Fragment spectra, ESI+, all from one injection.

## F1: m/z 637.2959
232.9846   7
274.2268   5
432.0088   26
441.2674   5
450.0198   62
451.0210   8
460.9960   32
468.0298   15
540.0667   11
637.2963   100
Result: The ion is C31H45N2O12+. This scan alone may not settle the call. Much of the strong signal is not assigned to this ion. Energy setting: 10.

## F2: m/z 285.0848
56.0497   23 [C3H6N+]
56.9648   17
74.0236   18 [C2H4NO2+]
84.0810   57 [C5H10N+]
91.0544   81 [C7H7+]
92.0578   50
116.9664   19
130.0654   22 [C9H8N+]
184.0043   14
195.0917   100
Result: Ion C13H14N2NaO4+, likely [M+Na]+ of C13H14N2O4; structure open. This scan alone may not settle the call. Energy setting: 60.

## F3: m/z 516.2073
83.0217   7
296.0218   7
327.9537   14
339.0820   19
340.1751   95 [C17H26NO6+]
345.9635   12
436.0181   18
437.0193   9
472.3121   30
516.2071   100 [precursor]
Result: Ion formula probably C23H34NO12+. This scan alone may not settle the call. Energy setting: 15.

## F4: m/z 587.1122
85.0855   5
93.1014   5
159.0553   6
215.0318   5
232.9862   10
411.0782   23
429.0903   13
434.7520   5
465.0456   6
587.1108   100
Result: Fragments with one fitting formula: 159.0553 C9H7N2O+. Energy setting: 10.

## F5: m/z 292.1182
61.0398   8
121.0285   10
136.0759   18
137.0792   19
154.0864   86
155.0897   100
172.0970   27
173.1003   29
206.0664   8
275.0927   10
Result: Ion formula probably C15H18NO5+. Much of the strong signal is not assigned to this ion. Energy setting: 20.

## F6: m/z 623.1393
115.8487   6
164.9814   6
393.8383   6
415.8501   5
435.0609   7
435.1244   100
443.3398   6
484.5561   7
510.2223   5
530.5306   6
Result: Ranked ion formulas (unconfirmed): C23H29ClFN4O13+ 0.99. The first would be C23H28ClFN4O13 as [M+H]+. Energy setting: 10.

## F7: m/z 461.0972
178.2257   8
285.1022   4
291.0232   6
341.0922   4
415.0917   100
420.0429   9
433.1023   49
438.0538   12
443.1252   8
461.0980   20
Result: Neutral losses: CO to 433.1023, CH2O2 to 415.0917. Ranked ion formulas (unconfirmed): C16H21N4O10S+ 0.13. Energy setting: 10.

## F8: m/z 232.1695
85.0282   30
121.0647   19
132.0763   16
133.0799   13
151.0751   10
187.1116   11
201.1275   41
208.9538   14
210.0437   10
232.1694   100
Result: Ion formula probably C15H22NO+. Energy setting: 20.

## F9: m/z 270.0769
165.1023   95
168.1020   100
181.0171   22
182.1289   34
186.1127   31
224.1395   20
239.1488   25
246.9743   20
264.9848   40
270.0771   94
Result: The ion is C10H17NNaO4S+. This scan alone may not settle the call. Energy setting: 20.

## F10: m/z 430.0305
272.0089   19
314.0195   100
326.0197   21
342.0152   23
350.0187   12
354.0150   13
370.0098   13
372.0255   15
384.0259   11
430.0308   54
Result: Neutral losses: CH2O2 to 384.0259, C2H4O2 to 370.0098. Ranked ion formulas (unconfirmed): C12H18NO12P2+ 0.43; C18H14ClNNaO8+ 0.27. Energy setting: 15.

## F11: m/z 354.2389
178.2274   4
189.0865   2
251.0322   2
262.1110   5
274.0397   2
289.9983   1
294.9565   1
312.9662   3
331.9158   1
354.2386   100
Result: The ion is C18H32N3O4+. This scan alone may not settle the call. Energy setting: 15.

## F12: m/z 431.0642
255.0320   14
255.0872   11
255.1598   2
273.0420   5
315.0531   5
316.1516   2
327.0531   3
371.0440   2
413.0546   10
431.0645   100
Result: Neutral losses: H2O to 413.0546, C2H4O2 to 371.0440, C6H8O6 to 255.0320. Ranked ion formulas (unconfirmed): C20H16ClN2O7+ 0.44. Energy setting: 10.

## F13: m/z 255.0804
81.0701   7 [C6H9+]
134.0604   54 [C8H8NO+]
136.0761   7 [C8H10NO+]
166.0326   100 [C8H8NOS+]
168.0483   21 [C8H10NOS+]
192.0483   26 [C10H10NOS+]
237.0765   7
237.1258   8
237.1648   7
255.0840   47
Result: Ion formula probably C11H15N2O3S+. Energy setting: 20.

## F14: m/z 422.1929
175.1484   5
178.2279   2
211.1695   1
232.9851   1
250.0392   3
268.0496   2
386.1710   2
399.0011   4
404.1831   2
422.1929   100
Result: Neutral losses: H2O to 404.1831, 2 H2O to 386.1710. Energy setting: 15.

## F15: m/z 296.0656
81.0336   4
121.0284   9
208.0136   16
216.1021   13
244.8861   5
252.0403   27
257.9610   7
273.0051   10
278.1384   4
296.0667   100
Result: Fragments with one fitting formula: 81.0336 C5H5O+. Energy setting: 20.

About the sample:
Species named by the depositors: Homo sapiens
Study: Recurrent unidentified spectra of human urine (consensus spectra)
